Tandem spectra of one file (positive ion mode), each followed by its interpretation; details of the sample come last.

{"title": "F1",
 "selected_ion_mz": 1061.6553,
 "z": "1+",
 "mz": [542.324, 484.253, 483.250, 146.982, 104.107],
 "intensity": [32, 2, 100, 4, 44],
 "ann": ["", "", "", "C2H5NaO4P+", "C5H14NO+"]}
Interpretation: Tentative composition C52H100N2NaO14P2+. A better scan would help confirm this. (p = 0.89). tR 414 s.

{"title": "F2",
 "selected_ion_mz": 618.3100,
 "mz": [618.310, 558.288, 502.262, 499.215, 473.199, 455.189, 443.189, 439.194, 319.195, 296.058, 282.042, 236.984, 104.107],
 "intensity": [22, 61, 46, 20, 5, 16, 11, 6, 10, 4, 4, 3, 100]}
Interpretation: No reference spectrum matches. Formula candidates: C33H48NO8S+ (score 0.09, explains 95%). Mass differences fit C2H4O2 to 558.288. By mass alone: 104.107 C5H14NO+. tR 418 s.

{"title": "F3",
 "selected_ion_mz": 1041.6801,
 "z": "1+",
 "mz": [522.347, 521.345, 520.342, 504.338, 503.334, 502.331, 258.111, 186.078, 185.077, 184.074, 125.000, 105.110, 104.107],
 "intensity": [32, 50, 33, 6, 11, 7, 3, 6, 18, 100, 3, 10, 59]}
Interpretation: Tentative composition C52H101N2O14P2+. What was isolated is the M+2 isotope of that ion. (p = 0.77). tR 414 s.

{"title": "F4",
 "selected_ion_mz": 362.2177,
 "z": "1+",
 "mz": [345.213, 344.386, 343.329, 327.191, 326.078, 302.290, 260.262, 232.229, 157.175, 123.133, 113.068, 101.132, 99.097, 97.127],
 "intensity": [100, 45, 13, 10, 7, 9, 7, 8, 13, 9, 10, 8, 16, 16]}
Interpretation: Composition C17H32NO7+; not identified further. A better scan would help confirm this. tR 429 s.

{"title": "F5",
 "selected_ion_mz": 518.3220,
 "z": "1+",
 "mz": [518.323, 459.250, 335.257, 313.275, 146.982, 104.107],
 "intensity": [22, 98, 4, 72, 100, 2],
 "ann": ["C24H50NNaO7P+ precursor", "C21H41NaO7P+ (loss of C3H9N)", "", "C19H37O3+", "C2H5NaO4P+", ""]}
Interpretation: A weak lead: LPC 16:0, C24H50NO7P, [M+Na]+. (p = 0.64). tR 435 s.

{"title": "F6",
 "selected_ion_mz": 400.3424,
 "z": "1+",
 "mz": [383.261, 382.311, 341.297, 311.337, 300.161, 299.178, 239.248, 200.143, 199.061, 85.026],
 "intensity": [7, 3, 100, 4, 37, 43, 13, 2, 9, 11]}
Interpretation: Composition C23H46NO4+; not identified further. A better scan would help confirm this. tR 437 s.

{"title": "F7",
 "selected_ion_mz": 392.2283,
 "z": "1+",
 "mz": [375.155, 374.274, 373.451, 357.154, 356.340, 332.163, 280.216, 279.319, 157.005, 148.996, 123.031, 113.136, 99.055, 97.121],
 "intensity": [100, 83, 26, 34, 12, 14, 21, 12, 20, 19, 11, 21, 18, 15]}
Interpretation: Tentative composition C18H34NO8+. A better scan would help confirm this. tR 435 s.

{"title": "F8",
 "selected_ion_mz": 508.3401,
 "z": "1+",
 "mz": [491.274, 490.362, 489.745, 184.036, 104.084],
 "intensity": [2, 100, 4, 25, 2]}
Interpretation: Tentative composition C25H51NO7P+. A better scan would help confirm this. Much of the strong signal is not assigned to this ion. tR 430 s.

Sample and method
Acquired on: LTQ Velos ETD
Study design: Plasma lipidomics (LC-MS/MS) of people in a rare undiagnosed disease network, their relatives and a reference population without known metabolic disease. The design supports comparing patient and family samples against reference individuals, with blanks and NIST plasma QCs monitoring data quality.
Run type: pooled QC
Method: LC-MS/MS lipidomics positive mode
Project: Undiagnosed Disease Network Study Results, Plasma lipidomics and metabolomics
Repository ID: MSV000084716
